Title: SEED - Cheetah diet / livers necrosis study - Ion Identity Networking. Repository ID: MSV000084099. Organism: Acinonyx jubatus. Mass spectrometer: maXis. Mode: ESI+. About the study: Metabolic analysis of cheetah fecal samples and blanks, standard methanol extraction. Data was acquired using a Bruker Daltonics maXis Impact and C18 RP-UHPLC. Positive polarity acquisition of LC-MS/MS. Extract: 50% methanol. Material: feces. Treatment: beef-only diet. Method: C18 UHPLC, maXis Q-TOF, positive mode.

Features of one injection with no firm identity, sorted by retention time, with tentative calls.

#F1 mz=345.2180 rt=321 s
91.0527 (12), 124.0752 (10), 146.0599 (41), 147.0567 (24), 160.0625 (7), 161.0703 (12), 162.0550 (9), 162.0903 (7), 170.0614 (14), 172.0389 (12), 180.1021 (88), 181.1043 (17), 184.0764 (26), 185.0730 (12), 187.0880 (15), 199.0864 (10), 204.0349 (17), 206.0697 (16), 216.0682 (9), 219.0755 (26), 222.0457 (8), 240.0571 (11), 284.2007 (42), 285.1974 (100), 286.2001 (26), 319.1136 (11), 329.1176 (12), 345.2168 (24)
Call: Composition C20H29N2O3+; not identified further. This scan alone may not settle the call.

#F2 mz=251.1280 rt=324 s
115.9583 (4), 121.0282 (7, C7H5O2+), 135.0435 (26, C8H7O2+), 136.0481 (3), 139.0385 (34, C7H7O3+), 140.0428 (6), 153.0544 (49, C8H9O3+ loss of C6H10O), 154.0578 (8), 209.1161 (100, C12H17O3+ loss of C2H2O), 210.1221 (15)
Call: C14H19O4+; most likely C14H18O4 as [M+H]+. No structure assigned.

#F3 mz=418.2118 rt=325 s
130.0646 (100, C9H8N+), 131.0687 (7), 152.0692 (6), 157.0992 (4), 163.1481 (5, C12H19+), 175.1495 (4), 199.1447 (4), 209.1176 (13, C12H17O3+), 229.1315 (30), 230.1342 (5), 261.1602 (5), 273.1580 (9), 289.1547 (66, C16H21N2O3+), 290.1591 (11), 301.1573 (42, C22H21O+), 302.1600 (12), 418.2112 (5, precursor)
Call: C25H28N3O3+; most likely C25H27N3O3 as [M+H]+. No structure assigned.

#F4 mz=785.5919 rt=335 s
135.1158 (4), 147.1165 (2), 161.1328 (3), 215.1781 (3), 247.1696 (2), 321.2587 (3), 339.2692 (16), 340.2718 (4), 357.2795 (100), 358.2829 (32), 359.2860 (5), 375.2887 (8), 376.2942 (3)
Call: Composition C48H81O8+; not identified further.

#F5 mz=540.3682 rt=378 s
119.0852 (8, C9H11+), 120.0800 (54, C8H10N+ phenylalanine immonium), 121.0835 (9), 121.1001 (10, C9H13+), 133.1020 (7), 135.1166 (7, C10H15+), 145.0993 (5), 147.1176 (10), 159.1184 (10), 161.1322 (10, C12H17+), 166.0853 (100, C9H12NO2+ (piece *NC(Cc1ccccc1)C(=O)O)), 167.0919 (5, C6H15O5+), 171.1189 (5), 201.1632 (9, C15H21+), 203.1394 (5), 211.1480 (8, C16H19+), 213.1627 (7, C16H21+), 229.1572 (8, C16H21O+), 229.1966 (6), 243.1763 (7), 321.2583 (23), 322.2588 (6), 337.2545 (12), 339.2689 (34), 340.2702 (17), 474.3367 (6, C32H44NO2+ loss of CH6O3), 504.3470 (22, C33H46NO3+ loss of 2 H2O), 505.3513 (18)
Call: Likely Phe-DCA, CC(CCC(=O)NC(Cc1ccccc1)C(=O)O)C1CCC2C3CCC4CC(O)CCC4(C)C3CC(O)C12C (C33H49NO5, [M+H]+).
Ranked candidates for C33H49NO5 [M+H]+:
Phe-DCA, CC(CCC(=O)NC(Cc1ccccc1)C(=O)O)C1CCC2C3CCC4CC(O)CCC4(C)C3CC(O)C12C: 0.71
Phenylalanine conjugated chenodeoxycholic acid, CC(CCC(=O)NC(Cc1ccccc1)C(=O)O)C1CCC2C3C(O)CC4CC(O)CCC4(C)C3CCC12C: 0.04
something else: 0.25

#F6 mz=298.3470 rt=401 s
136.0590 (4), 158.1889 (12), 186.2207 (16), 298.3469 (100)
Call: Composition C20H44N+; not identified further.

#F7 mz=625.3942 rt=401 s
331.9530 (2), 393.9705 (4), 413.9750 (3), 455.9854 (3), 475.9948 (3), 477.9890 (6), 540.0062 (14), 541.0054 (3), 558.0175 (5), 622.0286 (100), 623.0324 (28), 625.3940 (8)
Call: Best ion formula, uncertain: C34H57O10+. The call may need more than this one scan. Much of the strong signal is not assigned to this ion.

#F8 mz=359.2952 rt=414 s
81.0702 (30, C6H9+), 93.0692 (25, C7H9+), 95.0837 (54), 105.0684 (19), 107.0847 (50, C8H11+), 109.1007 (59, C8H13+), 119.0865 (16), 121.1001 (81, C9H13+), 123.1152 (25), 133.0989 (26), 135.1174 (96, C10H15+), 147.1164 (30, C11H15+), 149.1319 (100, C11H17+), 161.1316 (16, C12H17+), 163.1470 (42, C12H19+), 167.1064 (20, C10H15O2+), 175.1488 (26), 177.1271 (18, C12H17O+), 177.1658 (19), 181.1196 (23), 189.1643 (28, C14H21+), 195.1374 (32, C12H19O2+), 203.1798 (19, C15H23+), 209.1524 (24, C13H21O2+), 217.1969 (22), 249.1849 (18, C16H25O2+), 263.2041 (17), 359.2950 (62, precursor)
Call: [M+H-H2O]+ of C24H40O3; best candidate, uncertain: Lithocholic acid, CC(CCC(=O)O)C1CCC2C3CCC4CC(O)CCC4(C)C3CCC12C. Likely class: Steroids and steroid derivatives.
Ranked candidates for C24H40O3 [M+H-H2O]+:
Lithocholic acid, CC(CCC(=O)O)C1CCC2C3CCC4CC(O)CCC4(C)C3CCC12C: 0.60
CC(CCC(=O)O)C1CCC2C3CCC4CCCC(O)C4(C)C3CCC12C: 0.04
7alpha-Hydroxy-5beta-cholan-24-oic Acid, CC(CCC(=O)O)C1CCC2C3C(O)CC4CCCCC4(C)C3CCC12C: 0.03
something else: 0.33

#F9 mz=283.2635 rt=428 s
67.0537 (14, C5H7+), 69.0693 (43, C5H9+), 71.0847 (13, C5H11+), 79.0534 (41, C6H7+), 81.0692 (55, C6H9+), 83.0491 (12, C5H7O+), 83.0847 (78, C6H11+), 85.0999 (12), 91.0539 (16, C7H7+), 93.0690 (98, C7H9+), 95.0845 (84, C7H11+), 97.0638 (49, C6H9O+), 97.1006 (68, C7H13+), 107.0852 (93, C8H11+), 109.1004 (53, C8H13+), 111.0799 (38, C7H11O+), 111.1161 (20, C8H15+), 121.1007 (99, C9H13+), 123.1158 (16, C9H15+), 125.0957 (31, C8H13O+), 135.1165 (100, C10H15+), 139.1113 (29, C9H15O+), 149.1318 (71, C11H17+), 153.1277 (24, C10H17O+), 163.1478 (44), 177.1639 (24), 191.1783 (16), 247.2427 (15)
Call: C18H35O2+; most likely C18H34O2 as [M+H]+. No structure assigned. Likely class: Fatty Acyls.

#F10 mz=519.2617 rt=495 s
251.0465 (6), 307.1073 (17, C18H15N2O3+), 363.1702 (11), 364.1732 (4), 419.2326 (5), 519.2610 (100, precursor)
Call: C32H36N2NaO3+; most likely C32H36N2O3 as [M+Na]+. No structure assigned. Another ion of the same compound would help confirm this.

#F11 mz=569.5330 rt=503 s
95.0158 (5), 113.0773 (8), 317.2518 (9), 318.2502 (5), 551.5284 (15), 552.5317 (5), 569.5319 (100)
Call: Likely inorganic or metal-containing ion. This scan alone may not settle the call.

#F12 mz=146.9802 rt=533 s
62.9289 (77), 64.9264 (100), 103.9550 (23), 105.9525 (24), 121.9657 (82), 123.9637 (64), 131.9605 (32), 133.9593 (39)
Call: Likely inorganic or metal-containing ion.

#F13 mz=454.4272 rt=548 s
71.0850 (7, C5H11+), 85.0998 (4), 93.0711 (3), 95.0846 (5, C7H11+), 99.1156 (3), 121.0983 (9), 138.1276 (69, C9H16N+), 139.1299 (10), 166.1232 (70, C10H16NO+), 167.1257 (10), 184.1329 (45, C10H18NO2+), 185.1380 (5), 268.2981 (19), 270.3157 (100, C18H40N+), 271.3199 (19), 338.3435 (4), 408.4208 (30), 409.4217 (5), 410.4245 (3), 436.4173 (22), 437.4216 (4), 438.4202 (4)
Call: Tentatively 10-(octadecylamino)-10-oxodecanoic acid, CCCCCCCCCCCCCCCCCCNC(=O)CCCCCCCCC(=O)O or a related isomer (C28H55NO3, [M+H]+). Likely class: Fatty Acyls.
Ranked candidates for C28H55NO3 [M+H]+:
10-(octadecylamino)-10-oxodecanoic acid, CCCCCCCCCCCCCCCCCCNC(=O)CCCCCCCCC(=O)O: 0.69
something else: 0.31

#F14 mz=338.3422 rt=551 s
69.0697 (41, C5H9+), 79.0542 (19, C6H7+), 81.0689 (46, C6H9+), 83.0854 (80, C6H11+), 86.0590 (22, C4H8NO+), 93.0692 (54, C7H9+), 95.0850 (78, C7H11+), 97.0639 (54, C6H9O+), 97.1006 (100, C7H13+), 100.0753 (51, C5H10NO+), 107.0854 (66, C8H11+), 109.1001 (36, C8H13+), 111.0801 (58, C7H11O+), 111.1157 (38, C8H15+), 114.0908 (54, C6H12NO+), 121.1004 (67, C9H13+), 123.1168 (21, C9H15+), 125.0963 (33, C8H13O+), 128.1068 (35, C7H14NO+), 135.1164 (100, C10H15+), 139.1119 (21, C9H15O+), 142.1221 (26, C8H16NO+), 149.1324 (52, C11H17+), 163.1487 (41, C12H19+), 296.3329 (23), 303.3037 (39, C22H39+ loss of H2O + NH3), 321.3171 (23), 338.3417 (63, precursor)
Call: C22H44NO+; most likely C22H43NO as [M+H]+. No structure assigned. Likely class: Fatty Acyls.

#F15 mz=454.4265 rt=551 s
71.0844 (2), 85.1013 (5, C6H13+), 93.0672 (4), 121.1006 (10, C9H13+), 138.1277 (60, C9H16N+), 139.1305 (4), 166.1223 (48, C10H16NO+), 167.1261 (8), 184.1335 (29, C10H18NO2+), 184.8909 (2), 185.1358 (3), 268.2986 (21, C18H38N+), 269.2956 (5), 270.3163 (100), 271.3176 (23), 338.3501 (3), 366.3723 (3), 408.4225 (22), 409.4282 (7), 436.4146 (16, C28H54NO2+ loss of H2O), 437.4149 (6)
Call: Composition C28H56NO3+; not identified further. Likely class: Fatty Acyls.

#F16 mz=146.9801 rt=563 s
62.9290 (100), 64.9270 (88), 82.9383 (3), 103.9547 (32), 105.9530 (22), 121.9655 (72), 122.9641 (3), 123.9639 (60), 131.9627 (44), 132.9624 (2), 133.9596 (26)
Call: Likely inorganic or metal-containing ion.

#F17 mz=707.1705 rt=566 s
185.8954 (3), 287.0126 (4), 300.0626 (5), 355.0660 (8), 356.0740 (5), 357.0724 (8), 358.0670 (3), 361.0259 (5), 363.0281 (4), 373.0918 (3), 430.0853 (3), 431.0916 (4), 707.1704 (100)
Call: Likely siloxane background ion. This scan alone may not settle the call.

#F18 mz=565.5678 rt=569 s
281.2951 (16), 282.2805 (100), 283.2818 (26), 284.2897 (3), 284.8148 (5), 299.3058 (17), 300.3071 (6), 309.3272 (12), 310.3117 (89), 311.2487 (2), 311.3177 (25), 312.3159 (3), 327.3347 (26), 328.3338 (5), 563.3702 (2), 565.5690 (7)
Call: Best ion formula, uncertain: C36H73N2O2+. The call may need more than this one scan.

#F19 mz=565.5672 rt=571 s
281.2940 (22, C18H37N2+), 282.2792 (100, C18H36NO+), 283.2829 (27), 284.2828 (3), 299.3052 (23, C18H39N2O+), 300.3096 (5), 309.3267 (15, C20H41N2+), 310.3108 (88, C20H40NO+), 311.3144 (19), 312.3208 (2), 327.3371 (19, C20H43N2O+), 328.3356 (6), 565.5655 (10, precursor)
Call: Likely N-[2-(hexadecanoylamino)ethyl]octadecanamide, CCCCCCCCCCCCCCCCCC(=O)NCCNC(=O)CCCCCCCCCCCCCCC or a close isomer (C36H72N2O2, [M+H]+).
Ranked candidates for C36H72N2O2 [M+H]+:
N-[2-(hexadecanoylamino)ethyl]octadecanamide, CCCCCCCCCCCCCCCCCC(=O)NCCNC(=O)CCCCCCCCCCCCCCC: 0.73
something else: 0.27
